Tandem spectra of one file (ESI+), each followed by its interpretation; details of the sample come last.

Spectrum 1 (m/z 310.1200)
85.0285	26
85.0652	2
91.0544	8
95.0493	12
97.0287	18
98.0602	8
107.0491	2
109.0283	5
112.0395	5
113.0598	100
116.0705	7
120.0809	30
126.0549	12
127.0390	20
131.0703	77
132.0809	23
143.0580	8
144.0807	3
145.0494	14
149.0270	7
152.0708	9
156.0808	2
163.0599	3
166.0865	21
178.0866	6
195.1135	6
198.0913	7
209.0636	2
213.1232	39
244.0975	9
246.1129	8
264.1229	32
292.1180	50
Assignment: Low-mass fragments fit 152.0708 C8H10NO2+, 132.0809 C9H10N+, 120.0809 C8H10N+, 116.0705 C5H10NO2+, 113.0598 C6H9O2+, 112.0395 C5H6NO2+, 98.0602 C5H8NO+, 97.0287 C5H5O2+, 95.0493 C6H7O+, 91.0544 C7H7+, 85.0285 C4H5O2+. Often a marker: 120.0809 (phenylalanine immonium); isomers are possible. No confident formula. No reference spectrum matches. Retention 0.6 min.

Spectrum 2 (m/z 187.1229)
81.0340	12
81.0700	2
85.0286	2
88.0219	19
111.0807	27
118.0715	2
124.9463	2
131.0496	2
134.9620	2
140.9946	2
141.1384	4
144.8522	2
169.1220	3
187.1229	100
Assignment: Low-mass fragments fit 81.0700 C6H9+. No confident formula. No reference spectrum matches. Retention 0.9 min.

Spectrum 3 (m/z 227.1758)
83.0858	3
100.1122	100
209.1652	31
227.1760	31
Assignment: [M+H]+ of C12H22N2O2; best candidate, uncertain: 1,8-diazacyclotetradecane-2,7-dione, O=C1CCCCC(=O)NCCCCCCN1. Retention 1.3 min.
Annotated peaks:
  m/z 227.1760 precursor
  m/z 209.1652 C12H21N2O+ (loss of H2O)
  m/z 100.1122 C6H14N+
Structure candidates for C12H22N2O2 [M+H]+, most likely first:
  1,8-diazacyclotetradecane-2,7-dione, O=C1CCCCC(=O)NCCCCCCN1, p=0.65
  none of these, p=0.35

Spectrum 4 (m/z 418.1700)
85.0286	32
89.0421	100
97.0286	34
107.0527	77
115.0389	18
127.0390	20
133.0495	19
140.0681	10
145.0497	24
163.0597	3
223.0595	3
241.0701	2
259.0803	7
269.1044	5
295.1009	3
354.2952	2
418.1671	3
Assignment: Low-mass fragments fit 115.0389 C5H7O3+, 97.0286 C5H5O2+, 85.0286 C4H5O2+. Tentative formulas, best first: C22H28NO5S+ (score 0.23, explains 87%). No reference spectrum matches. Retention 1.4 min.

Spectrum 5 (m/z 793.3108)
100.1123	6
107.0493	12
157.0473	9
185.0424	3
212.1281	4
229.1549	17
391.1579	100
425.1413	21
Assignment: Low-mass fragments fit 107.0493 C7H7O+, 100.1123 C6H14N+. No confident formula. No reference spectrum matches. Retention 1.5 min.

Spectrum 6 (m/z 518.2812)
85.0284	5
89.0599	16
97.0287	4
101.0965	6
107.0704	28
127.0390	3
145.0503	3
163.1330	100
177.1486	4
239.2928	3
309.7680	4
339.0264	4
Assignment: Tentative formulas, best first: C21H44NO13+ (score 0.60, explains 85%). The first would be C21H40O13 as [M+NH4]+. Assuming C21H44NO13+: fragment formulas: 177.1486 C9H21O3+, 163.1330 C8H19O3+, 107.0704 C4H11O3+, 101.0965 C6H13O+, 89.0599 C4H9O2+, 85.0284 C4H5O2+. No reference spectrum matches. Retention 2.2 min.

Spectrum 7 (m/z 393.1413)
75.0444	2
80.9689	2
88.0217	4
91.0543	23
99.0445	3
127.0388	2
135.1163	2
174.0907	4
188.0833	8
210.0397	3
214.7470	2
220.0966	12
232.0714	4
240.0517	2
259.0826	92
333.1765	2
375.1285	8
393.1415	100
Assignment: C17H21N4O7+; most likely C17H20N4O7 as [M+H]+. No structure assigned. Likely class: Pteridines and derivatives. Retention 2.3 min.
Annotated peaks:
  m/z 393.1415 precursor
  m/z 375.1285 C17H19N4O6+ (loss of H2O)
  m/z 232.0714 C11H10N3O3+
  m/z 220.0966 C12H14NO3+
  m/z 174.0907 C11H12NO+
  m/z 91.0543 C7H7+
Structure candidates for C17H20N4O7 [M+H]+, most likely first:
  Cc1cc2nc3c(=O)[nH]c(=O)nc-3n(CC(O)C(O)C(O)CO)c2cc1CO, p=0.19
  Riboflavol, Cc1cc2nc3c(=O)n(O)c(=O)nc-3n(CC(O)C(O)C(O)CO)c2cc1C, p=0.16
  Cc1cc2c(nc3c(=O)[nH]c(=O)nc-3n2CC(O)C(O)C(O)CO)c(O)c1C (in silico), p=0.09
  Cc1cc2c(cc1C)[n+]([O-])c1c(=O)[nH]c(=O)nc-1n2CC(O)C(O)C(O)CO, p=0.05
  Cc1cc2nc3c(=O)[nH]c(=O)nc-3n(CC(O)C(O)C(O)CO)c2c(O)c1C (in silico), p=0.04
  none of these, p=0.47

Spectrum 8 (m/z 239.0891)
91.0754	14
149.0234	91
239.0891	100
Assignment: Ion formula C10H16NaO5+; adduct and structure open. Another ion of the same compound would help confirm this. Retention 2.3 min.

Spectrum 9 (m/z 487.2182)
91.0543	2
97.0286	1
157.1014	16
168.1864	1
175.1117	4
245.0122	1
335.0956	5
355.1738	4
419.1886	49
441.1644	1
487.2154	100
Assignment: Ion formula probably C21H36NaO11+. Another ion of the same compound would help confirm this. Retention 2.4 min.
Annotated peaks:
  m/z 487.2154 precursor
  m/z 419.1886 C17H32NaO10+ (loss of C4H4O)
  m/z 355.1738 C16H28NaO7+
  m/z 175.1117 C12H15O+
  m/z 157.1014 C12H13+
  m/z 91.0543 C7H7+

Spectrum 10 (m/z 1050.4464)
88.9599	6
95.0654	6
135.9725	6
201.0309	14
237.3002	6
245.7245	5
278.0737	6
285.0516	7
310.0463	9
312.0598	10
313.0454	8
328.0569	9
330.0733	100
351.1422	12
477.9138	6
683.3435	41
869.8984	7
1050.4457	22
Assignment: Ion formula probably C48H73N3NaO19S+. Another ion of the same compound would help confirm this. Retention 3.0 min.

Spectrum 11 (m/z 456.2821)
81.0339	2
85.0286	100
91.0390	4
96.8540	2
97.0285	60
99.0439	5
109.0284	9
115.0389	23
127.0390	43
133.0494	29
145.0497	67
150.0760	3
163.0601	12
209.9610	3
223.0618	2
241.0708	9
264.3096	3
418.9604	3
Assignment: [M+NH4]+ of C20H38O10; a weak lead is CCCCCCCCOC1OC(COC2OC(C)C(O)C(O)C2O)C(O)C(O)C1O or something close to it. Likely class: Fatty Acyls. Retention 3.3 min.
Annotated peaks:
  m/z 241.0708 C11H13O6+
  m/z 163.0601 C6H11O5+
  m/z 145.0497 C6H9O4+
  m/z 133.0494 C5H9O4+
  m/z 127.0390 C6H7O3+
  m/z 115.0389 C5H7O3+
  m/z 109.0284 C6H5O2+
  m/z 99.0439 C5H7O2+
  m/z 97.0285 C5H5O2+
  m/z 85.0286 C4H5O2+

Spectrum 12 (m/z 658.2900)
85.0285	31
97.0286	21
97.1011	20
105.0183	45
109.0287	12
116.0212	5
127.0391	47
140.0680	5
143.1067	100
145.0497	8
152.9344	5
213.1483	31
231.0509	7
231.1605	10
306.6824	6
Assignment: Low-mass fragments fit 127.0391 C6H7O3+, 109.0287 C6H5O2+, 105.0183 C3H5O4+, 97.1011 C7H13+, 97.0286 C5H5O2+, 85.0285 C4H5O2+. No confident formula. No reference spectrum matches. Retention 3.4 min.

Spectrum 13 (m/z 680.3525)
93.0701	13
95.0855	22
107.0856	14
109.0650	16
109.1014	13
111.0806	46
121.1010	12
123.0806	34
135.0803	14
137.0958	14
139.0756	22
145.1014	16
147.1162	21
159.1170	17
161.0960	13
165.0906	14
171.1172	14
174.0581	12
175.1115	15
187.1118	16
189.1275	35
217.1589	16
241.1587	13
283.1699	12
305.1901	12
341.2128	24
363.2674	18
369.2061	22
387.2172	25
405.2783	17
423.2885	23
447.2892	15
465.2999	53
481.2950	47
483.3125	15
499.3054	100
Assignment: Low-mass fragments fit 171.1172 C13H15+, 159.1170 C12H15+, 147.1162 C11H15+, 145.1014 C11H13+, 123.0806 C8H11O+, 121.1010 C9H13+, 111.0806 C7H11O+, 109.1014 C8H13+, 109.0650 C7H9O+, 107.0856 C8H11+, 95.0855 C7H11+, 93.0701 C7H9+. No confident formula. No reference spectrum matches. Retention 3.4 min.

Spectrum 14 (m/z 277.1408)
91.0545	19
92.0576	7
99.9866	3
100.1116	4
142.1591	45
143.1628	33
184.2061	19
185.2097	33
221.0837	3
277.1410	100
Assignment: Low-mass fragments fit 142.1591 C9H20N+, 100.1116 C6H14N+, 91.0545 C7H7+. Often a marker: 91.0545 (benzyl or tropylium); isomers are possible. No confident formula. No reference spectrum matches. Retention 4.2 min.

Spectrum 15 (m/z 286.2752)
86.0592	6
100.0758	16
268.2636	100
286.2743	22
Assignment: C17H36NO2+; most likely C17H35NO2 as [M+H]+. No structure assigned. Retention 4.8 min.
Annotated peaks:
  m/z 286.2743 precursor
  m/z 268.2636 C17H34NO+ (loss of H2O)
  m/z 100.0758 C5H10NO+
  m/z 86.0592 C4H8NO+

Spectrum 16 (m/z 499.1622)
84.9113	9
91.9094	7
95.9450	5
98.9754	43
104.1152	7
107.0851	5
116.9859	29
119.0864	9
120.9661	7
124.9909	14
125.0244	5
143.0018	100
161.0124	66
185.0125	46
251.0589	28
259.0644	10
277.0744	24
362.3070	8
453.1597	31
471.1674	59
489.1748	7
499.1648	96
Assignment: Mass differences fit CO to 471.1674. Low-mass fragments fit 119.0864 C9H11+, 107.0851 C8H11+. No confident formula. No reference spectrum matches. Retention 4.8 min.

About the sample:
Species: Cucumis melo
Mass spectrometer: Q Exactive
Preparation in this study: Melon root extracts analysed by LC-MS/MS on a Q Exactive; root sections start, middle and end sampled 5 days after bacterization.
Sample: time: 5 days; material: root, start section
Data set: bacterized roots
Tags: Bacterized melon roots
